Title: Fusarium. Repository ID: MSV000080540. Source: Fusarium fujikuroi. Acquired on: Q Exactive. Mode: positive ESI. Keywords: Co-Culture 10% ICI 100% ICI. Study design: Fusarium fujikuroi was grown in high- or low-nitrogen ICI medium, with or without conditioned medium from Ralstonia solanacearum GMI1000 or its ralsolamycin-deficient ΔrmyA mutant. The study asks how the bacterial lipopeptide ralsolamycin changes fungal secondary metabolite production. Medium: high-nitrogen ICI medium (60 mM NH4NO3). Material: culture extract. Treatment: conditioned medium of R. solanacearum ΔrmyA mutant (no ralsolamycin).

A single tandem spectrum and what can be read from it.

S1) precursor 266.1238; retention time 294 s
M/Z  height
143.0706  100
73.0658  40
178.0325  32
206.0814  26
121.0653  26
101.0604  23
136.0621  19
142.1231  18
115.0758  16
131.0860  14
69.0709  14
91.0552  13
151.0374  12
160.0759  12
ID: Small ions: 101.0604 C5H9O2+, 91.0552 C7H7+, 73.0658 C4H9O+, 69.0709 C5H9+.
